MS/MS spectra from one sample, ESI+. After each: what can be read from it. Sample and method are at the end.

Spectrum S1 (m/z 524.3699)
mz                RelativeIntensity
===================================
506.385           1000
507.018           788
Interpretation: Ion formula probably C26H55NO7P+. A better scan would help confirm this. Some main peaks are unassigned, so the spectrum may be mixed. Elutes at 12.8 min.

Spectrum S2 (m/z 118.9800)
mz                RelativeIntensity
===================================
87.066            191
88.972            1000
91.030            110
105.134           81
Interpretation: Likely inorganic or metal-containing ion. A better scan would help confirm this. Confidence 0.78. Elutes at 12.9 min.

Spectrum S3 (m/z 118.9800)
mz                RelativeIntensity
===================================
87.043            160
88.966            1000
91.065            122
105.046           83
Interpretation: Likely inorganic or metal-containing ion. A better scan would help confirm this. Confidence 0.78. Elutes at 12.9 min.

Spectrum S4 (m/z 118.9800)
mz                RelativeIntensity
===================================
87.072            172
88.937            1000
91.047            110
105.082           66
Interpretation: Likely inorganic or metal-containing ion. A better scan would help confirm this. Confidence 0.78. Elutes at 12.9 min.

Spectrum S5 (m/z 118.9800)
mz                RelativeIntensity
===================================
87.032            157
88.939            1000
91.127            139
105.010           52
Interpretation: Likely inorganic or metal-containing ion. A better scan would help confirm this. Confidence 0.78. Elutes at 12.9 min.

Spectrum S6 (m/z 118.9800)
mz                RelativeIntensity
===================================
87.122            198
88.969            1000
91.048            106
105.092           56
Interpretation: Likely inorganic or metal-containing ion. A better scan would help confirm this. Confidence 0.78. Elutes at 12.9 min.

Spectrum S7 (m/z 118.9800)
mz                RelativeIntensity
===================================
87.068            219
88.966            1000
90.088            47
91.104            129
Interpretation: Likely inorganic or metal-containing ion. A better scan would help confirm this. Confidence 0.78. Elutes at 13.0 min.

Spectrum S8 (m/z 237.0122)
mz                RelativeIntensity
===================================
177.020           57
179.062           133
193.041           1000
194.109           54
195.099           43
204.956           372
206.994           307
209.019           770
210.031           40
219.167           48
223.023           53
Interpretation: Likely inorganic or metal-containing ion. A better scan would help confirm this. Confidence 0.66. Elutes at 13.0 min.

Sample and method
Species: Homo sapiens
Instrument: LTQ Orbitrap Velos (Thermo Scientific)
Preparation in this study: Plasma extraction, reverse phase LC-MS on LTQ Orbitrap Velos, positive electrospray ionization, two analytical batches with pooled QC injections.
Material: maternal plasma
Title: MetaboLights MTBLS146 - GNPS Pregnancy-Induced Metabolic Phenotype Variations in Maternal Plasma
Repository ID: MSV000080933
